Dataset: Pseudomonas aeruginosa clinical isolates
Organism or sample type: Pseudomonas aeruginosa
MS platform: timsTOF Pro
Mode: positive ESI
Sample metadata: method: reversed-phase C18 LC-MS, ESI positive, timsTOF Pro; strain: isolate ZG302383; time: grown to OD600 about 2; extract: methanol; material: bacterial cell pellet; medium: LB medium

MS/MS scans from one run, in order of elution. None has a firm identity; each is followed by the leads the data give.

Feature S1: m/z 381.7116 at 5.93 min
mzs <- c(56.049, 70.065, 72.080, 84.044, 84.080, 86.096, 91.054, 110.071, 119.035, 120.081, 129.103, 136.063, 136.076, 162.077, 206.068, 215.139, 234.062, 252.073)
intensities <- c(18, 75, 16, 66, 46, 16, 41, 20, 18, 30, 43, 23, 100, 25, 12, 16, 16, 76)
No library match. Formula: undetermined. Fragments with one fitting formula: 136.076 C8H10NO+, 129.103 C6H13N2O+, 120.081 C8H10N+, 119.035 C5H3N4+, 110.071 C5H8N3+, 91.054 C7H7+, 84.044 C4H6NO+, 70.065 C4H8N+, 56.049 C3H6N+. Possible markers: 136.076 (tyrosine immonium), 120.081 (phenylalanine immonium), 110.071 (histidine immonium).

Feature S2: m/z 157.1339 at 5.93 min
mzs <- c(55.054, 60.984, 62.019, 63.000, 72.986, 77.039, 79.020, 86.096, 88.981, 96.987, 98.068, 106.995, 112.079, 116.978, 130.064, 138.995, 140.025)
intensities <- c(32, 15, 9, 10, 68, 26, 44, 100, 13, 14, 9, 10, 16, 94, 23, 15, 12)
Best ion formula, uncertain: C8H17N2O+. Possibly formed in the source. Much of the strong signal is not assigned to this ion.

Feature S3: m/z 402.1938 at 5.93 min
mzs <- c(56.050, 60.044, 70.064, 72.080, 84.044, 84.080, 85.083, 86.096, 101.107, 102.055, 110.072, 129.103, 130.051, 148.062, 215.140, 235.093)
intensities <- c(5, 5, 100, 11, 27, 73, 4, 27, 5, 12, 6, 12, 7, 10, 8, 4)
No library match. Formula: undetermined. Fragments with one fitting formula: 130.051 C5H8NO3+, 129.103 C6H13N2O+, 102.055 C4H8NO2+, 60.044 C2H6NO+.
